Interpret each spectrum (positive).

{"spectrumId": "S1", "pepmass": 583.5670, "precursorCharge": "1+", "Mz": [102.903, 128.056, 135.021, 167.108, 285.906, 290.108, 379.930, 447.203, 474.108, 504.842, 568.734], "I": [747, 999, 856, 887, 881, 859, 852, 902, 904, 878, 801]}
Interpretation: The ion is C37H75O4+. A better scan would help confirm this. Observed at 25.4 min.

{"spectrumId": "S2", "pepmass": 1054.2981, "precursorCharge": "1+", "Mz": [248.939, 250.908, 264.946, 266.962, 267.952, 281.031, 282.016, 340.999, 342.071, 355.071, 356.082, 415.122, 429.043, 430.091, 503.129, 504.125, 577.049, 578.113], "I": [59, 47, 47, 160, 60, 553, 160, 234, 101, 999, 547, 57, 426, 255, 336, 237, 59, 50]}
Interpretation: Likely siloxane background ion. A better scan would help confirm this. Confidence 0.93. Observed at 25.2 min.

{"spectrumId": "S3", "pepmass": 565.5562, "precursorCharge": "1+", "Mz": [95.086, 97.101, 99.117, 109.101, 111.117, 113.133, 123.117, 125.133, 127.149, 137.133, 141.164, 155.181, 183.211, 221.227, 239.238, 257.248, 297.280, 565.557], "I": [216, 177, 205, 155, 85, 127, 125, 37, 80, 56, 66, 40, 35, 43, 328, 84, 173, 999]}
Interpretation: Tentative composition C37H73O3+. This ion alone may not settle the call. Confidence 0.71. Observed at 25.4 min.
Peak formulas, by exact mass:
95.086: C7H11+
97.101: C7H13+
99.117: C7H15+
109.101: C8H13+
111.117: C8H15+
113.133: C8H17+
123.117: C9H15+
125.133: C9H17+
127.149: C9H19+
137.133: C10H17+
141.164: C10H21+
155.181: C11H23+
183.211: C13H27+
221.227: C16H29+
239.238: C16H31O+
257.248: C16H33O2+
297.280: C19H37O2+
565.557: C37H73O3+ (precursor)

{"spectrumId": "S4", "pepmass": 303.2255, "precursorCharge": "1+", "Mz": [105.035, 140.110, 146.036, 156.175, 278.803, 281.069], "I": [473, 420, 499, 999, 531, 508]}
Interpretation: Tentative composition C13H32N2NaO4+. This ion alone may not settle the call. Observed at 26.2 min.

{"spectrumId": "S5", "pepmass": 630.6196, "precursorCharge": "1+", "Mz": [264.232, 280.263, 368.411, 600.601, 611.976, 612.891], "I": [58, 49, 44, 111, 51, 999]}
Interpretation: The ion is C42H80NO2+. A better scan would help confirm this. Some main peaks are unassigned, so the spectrum may be mixed. Observed at 24.9 min.

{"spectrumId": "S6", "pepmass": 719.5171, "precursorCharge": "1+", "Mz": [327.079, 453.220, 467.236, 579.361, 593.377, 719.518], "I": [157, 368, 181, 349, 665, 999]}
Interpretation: Tentative composition C46H72O4P+. A better scan would help confirm this. Confidence 0.72. Observed at 25.1 min.
Peak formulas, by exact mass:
327.079: C18H16O4P+
453.220: C27H34O4P+
467.236: C28H36O4P+
579.361: C36H52O4P+
593.377: C37H54O4P+
719.518: C46H72O4P+ (precursor)

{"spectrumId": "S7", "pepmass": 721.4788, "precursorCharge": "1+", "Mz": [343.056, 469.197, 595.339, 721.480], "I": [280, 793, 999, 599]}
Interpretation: Candidate ion formulas, none certain: C39H71NaO8P+ 0.75. Top candidate: [M+Na]+ of C39H71O8P. If C39H71NaO8P+: main product ions: 595.339 C30H53NaO8P+, 469.197 C21H35NaO8P+. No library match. Observed at 26.3 min.

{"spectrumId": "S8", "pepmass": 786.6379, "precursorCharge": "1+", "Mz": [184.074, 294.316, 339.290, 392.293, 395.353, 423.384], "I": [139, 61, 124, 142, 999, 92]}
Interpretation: Tentatively the lipid PE O-40:2 (C45H88NO7P, [M+H]+). Confidence 0.61. Observed at 25.1 min.
Peak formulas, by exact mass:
184.074: C5H15NO4P+
294.316: C20H40N+
339.290: C21H39O3+
392.293: C20H43NO4P+
395.353: C25H47O3+
423.384: C27H51O3+

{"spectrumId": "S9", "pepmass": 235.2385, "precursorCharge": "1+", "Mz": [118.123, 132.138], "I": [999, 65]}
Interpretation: Tentative composition C12H31N2O2+. Confidence 0.71. Observed at 26.6 min.
Peak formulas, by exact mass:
118.123: C6H16NO+
132.138: C7H18NO+

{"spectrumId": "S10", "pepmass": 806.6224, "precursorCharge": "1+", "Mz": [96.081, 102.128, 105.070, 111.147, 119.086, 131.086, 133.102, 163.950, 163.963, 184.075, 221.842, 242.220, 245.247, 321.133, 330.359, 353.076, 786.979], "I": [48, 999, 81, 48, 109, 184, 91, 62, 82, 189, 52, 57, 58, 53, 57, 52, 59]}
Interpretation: Small ions: 133.102 C10H13+, 131.086 C10H11+, 119.086 C9H11+, 105.070 C8H9+, 102.128 C6H16N+. Formula: undetermined. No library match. Observed at 24.9 min.

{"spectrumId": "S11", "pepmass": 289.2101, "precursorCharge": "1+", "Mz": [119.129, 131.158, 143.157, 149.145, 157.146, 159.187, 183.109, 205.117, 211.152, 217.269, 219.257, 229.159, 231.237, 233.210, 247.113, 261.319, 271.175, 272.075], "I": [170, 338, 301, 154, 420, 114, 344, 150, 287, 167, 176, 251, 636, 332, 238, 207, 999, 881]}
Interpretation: Small ions: 119.129 C4H15N4+. Formula: undetermined. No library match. Observed at 26.4 min.

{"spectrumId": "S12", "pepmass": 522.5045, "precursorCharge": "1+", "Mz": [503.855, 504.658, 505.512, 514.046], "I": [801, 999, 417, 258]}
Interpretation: Likely inorganic or metal-containing ion. Confidence 0.65. Observed at 26.9 min.

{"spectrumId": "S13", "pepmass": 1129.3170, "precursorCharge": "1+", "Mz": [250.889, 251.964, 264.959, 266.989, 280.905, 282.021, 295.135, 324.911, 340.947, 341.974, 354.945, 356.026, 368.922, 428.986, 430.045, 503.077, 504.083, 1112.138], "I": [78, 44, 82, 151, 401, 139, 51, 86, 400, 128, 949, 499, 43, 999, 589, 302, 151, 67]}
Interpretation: Likely siloxane background ion. A better scan would help confirm this. Confidence 0.93. Observed at 25.8 min.

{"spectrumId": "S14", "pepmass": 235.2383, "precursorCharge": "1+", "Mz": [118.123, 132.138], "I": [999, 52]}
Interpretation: Tentative composition C12H31N2O2+. Confidence 0.79. Observed at 27.1 min.
Peak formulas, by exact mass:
118.123: C6H16NO+
132.138: C7H18NO+

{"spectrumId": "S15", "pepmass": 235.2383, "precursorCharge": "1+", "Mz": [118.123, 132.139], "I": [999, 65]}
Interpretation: Tentative composition C12H31N2O2+. Confidence 0.71. Observed at 26.7 min.
Peak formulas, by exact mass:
118.123: C6H16NO+
132.139: C7H18NO+

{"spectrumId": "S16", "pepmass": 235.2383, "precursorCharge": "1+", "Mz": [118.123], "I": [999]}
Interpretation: Tentative composition C12H31N2O2+. Confidence 0.54. Observed at 25.9 min.
Peak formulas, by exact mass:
118.123: C6H16NO+

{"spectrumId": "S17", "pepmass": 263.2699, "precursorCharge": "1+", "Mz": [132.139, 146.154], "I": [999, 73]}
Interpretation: Tentative composition C14H35N2O2+. A better scan would help confirm this. Confidence 0.80. Observed at 27.2 min.
Peak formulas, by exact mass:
132.139: C7H18NO+
146.154: C8H20NO+

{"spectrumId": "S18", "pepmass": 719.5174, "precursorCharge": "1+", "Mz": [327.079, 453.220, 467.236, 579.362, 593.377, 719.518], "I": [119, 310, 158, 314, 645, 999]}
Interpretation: Tentative composition C46H72O4P+. A better scan would help confirm this. Confidence 0.72. Observed at 24.9 min.
Peak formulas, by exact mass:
327.079: C18H16O4P+
453.220: C27H34O4P+
467.236: C28H36O4P+
579.362: C36H52O4P+
593.377: C37H54O4P+
719.518: C46H72O4P+ (precursor)

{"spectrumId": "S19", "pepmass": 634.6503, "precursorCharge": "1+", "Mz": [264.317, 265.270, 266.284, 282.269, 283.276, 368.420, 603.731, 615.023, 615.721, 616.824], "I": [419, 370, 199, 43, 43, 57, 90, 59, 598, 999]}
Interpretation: Tentative composition C42H84NO2+. Some main peaks are unassigned, so the spectrum may be mixed. Observed at 25.5 min.

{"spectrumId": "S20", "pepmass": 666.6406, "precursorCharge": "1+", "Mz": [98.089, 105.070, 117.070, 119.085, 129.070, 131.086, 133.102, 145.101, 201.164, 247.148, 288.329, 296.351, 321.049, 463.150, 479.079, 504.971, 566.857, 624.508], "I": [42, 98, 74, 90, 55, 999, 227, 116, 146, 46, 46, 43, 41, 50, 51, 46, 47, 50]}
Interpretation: Tentative composition C42H84NO4+. Confidence 0.87. Observed at 25.2 min.
Peak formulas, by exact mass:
105.070: C8H9+
117.070: C9H9+
119.085: C9H11+
129.070: C10H9+
131.086: C10H11+
133.102: C10H13+
145.101: C11H13+
201.164: C15H21+

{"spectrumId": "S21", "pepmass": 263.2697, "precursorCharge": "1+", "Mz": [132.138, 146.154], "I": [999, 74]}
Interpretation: Tentative composition C14H35N2O2+. Confidence 0.68. Observed at 26.7 min.
Peak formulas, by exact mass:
132.138: C7H18NO+
146.154: C8H20NO+

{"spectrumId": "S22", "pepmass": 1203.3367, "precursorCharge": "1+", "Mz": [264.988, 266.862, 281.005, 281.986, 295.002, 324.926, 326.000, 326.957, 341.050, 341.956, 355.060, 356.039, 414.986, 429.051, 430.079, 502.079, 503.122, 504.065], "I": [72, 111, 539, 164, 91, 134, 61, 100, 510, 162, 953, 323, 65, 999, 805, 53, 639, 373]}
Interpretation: Likely siloxane background ion. A better scan would help confirm this. Confidence 0.93. Observed at 26.0 min.

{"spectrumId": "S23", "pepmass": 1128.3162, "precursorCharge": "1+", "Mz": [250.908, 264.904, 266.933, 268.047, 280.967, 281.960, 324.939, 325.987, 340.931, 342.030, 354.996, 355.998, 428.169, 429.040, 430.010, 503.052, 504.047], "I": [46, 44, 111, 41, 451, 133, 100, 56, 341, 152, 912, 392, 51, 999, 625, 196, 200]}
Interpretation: Likely siloxane background ion. A better scan would help confirm this. Confidence 0.93. Observed at 25.6 min.

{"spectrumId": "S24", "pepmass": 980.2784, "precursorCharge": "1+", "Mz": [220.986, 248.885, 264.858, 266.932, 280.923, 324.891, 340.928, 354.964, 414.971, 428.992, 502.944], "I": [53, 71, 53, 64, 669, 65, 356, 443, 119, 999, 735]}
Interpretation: Likely siloxane background ion. A better scan would help confirm this. Confidence 0.93. Observed at 25.0 min.

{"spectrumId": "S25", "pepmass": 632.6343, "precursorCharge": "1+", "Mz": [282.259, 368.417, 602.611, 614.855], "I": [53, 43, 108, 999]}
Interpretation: The ion is C42H82NO2+. A better scan would help confirm this. Some main peaks are unassigned, so the spectrum may be mixed. Observed at 25.6 min.

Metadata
Sample origin: Homo sapiens
Instrument: LTQ Orbitrap Velos
Treatment: mock infection
Material: cells
Strain: HEK293T-ACE2
Project: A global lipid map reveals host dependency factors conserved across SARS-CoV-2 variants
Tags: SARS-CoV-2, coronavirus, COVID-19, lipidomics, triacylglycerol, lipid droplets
